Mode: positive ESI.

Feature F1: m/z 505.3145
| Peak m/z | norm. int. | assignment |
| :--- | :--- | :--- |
| 119.0846 | 105 | C9H11+ |
| 133.1001 | 103 | C10H13+ |
| 145.1010 | 147 | C11H13+ |
| 159.1174 | 172 | C12H15+ |
| 161.1313 | 120 | C12H17+ |
| 173.1316 | 149 | C13H17+ |
| 175.1464 | 101 |  |
| 185.1304 | 93 |  |
| 187.1492 | 116 |  |
| 189.1265 | 126 | C13H17O+ |
| 197.1324 | 130 | C15H17+ |
| 199.1465 | 104 |  |
| 217.1588 | 999 | C15H21O+ |
| 218.1613 | 136 |  |
| 235.1688 | 799 | C15H23O2+ |
| 236.1725 | 112 |  |
| 355.2617 | 482 | C24H35O2+ |
| 356.2627 | 130 |  |
-> Ion formula probably C29H45O7+. Elutes at 138 s.
Candidates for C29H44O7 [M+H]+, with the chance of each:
- COC(=O)CCC(C)C1CCC2C3C(OC(C)=O)CC4CC(=O)CCC4(C)C3CC(OC(C)=O)C12C: 6%
- CC(CCC(=O)O)C1CCC2C3C(=O)CC4CC(OC(=O)CCCC(=O)O)CCC4(C)C3CCC12C (in silico): 5%
- none of these: 89%

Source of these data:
Organism or sample type: Mus musculus
Mass spectrometer: impact
This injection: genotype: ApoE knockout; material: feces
Title: ApoE-Knockout Mice Hypoxia Antibiotics
